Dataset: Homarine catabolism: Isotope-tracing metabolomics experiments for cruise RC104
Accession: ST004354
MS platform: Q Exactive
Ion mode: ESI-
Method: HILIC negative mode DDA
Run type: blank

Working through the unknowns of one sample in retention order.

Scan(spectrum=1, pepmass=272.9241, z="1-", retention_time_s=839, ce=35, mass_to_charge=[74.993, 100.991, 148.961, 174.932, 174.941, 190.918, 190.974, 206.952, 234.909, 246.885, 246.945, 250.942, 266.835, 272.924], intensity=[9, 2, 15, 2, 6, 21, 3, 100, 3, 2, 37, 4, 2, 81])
Reads as inorganic or metal-containing ion. (p = 0.80)

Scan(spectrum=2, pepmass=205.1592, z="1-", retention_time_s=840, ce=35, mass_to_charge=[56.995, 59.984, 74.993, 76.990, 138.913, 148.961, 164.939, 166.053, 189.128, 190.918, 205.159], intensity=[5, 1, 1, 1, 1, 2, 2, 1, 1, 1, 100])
Ion formula probably C14H21O-. This scan alone may not settle the call.

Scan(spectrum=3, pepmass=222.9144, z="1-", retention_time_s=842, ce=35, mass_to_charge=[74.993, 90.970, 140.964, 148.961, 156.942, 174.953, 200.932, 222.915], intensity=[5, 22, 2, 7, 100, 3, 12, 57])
Reads as inorganic or metal-containing ion. (p = 0.80)

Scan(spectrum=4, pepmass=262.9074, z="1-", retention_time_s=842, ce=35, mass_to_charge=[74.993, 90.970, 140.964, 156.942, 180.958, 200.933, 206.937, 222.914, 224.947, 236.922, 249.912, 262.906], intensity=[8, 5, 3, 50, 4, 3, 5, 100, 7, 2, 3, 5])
Reads as inorganic or metal-containing ion. (p = 0.80)

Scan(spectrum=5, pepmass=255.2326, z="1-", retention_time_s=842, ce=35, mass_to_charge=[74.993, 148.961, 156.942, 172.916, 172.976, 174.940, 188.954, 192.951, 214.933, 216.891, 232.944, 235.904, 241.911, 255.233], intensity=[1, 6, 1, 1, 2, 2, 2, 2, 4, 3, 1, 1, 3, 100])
Composition C16H31O2-; not identified further. This scan alone may not settle the call.

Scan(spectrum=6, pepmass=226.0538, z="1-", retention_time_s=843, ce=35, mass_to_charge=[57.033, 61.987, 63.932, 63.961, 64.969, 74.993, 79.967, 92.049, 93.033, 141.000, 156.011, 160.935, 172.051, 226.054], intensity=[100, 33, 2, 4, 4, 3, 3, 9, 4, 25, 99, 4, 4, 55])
Ion formula probably C10H12NO3S-. This spectrum alone may not be enough to confirm it.

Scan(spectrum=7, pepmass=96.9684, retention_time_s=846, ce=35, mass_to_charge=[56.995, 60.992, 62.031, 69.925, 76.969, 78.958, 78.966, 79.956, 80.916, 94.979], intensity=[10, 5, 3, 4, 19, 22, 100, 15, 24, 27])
Reads as inorganic or metal-containing ion. (p = 0.80)

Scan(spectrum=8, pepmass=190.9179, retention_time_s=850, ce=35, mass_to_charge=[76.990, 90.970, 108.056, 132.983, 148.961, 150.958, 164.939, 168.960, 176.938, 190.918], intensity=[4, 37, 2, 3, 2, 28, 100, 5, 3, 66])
Reads as inorganic or metal-containing ion. (p = 0.80)

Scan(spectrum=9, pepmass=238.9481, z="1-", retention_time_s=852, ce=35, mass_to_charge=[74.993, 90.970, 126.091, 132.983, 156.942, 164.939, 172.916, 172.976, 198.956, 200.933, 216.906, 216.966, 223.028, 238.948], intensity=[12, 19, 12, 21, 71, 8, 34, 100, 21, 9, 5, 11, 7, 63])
Reads as inorganic or metal-containing ion. (p = 0.80) The spectrum may be mixed.

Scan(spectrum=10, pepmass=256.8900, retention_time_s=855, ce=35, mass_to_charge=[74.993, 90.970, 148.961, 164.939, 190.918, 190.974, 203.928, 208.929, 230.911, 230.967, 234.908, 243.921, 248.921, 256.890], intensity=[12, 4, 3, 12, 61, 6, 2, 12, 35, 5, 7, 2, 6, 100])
Reads as inorganic or metal-containing ion. (p = 0.80)

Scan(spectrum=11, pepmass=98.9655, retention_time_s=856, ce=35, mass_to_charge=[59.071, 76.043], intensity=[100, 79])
Reads as inorganic or metal-containing ion. This scan alone may not settle the call. (p = 0.78)

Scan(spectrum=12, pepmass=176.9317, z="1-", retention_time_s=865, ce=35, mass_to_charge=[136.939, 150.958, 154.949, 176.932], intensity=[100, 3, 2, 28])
Reads as inorganic or metal-containing ion. (p = 0.80)

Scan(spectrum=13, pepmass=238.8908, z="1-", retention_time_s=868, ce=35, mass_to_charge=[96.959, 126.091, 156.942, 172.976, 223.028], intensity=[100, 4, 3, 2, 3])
Reads as inorganic or metal-containing ion. (p = 0.80) The spectrum may be mixed.

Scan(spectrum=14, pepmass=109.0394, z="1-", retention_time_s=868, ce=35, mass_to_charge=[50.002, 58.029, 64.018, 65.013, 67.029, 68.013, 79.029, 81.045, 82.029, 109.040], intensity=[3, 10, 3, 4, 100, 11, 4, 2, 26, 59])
Mass differences fit HCN to 82.029, C2H2O to 67.029. No confident formula. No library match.

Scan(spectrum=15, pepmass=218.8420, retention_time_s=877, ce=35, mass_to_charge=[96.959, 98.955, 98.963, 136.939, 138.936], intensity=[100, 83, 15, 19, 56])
Reads as inorganic or metal-containing ion. (p = 0.80)
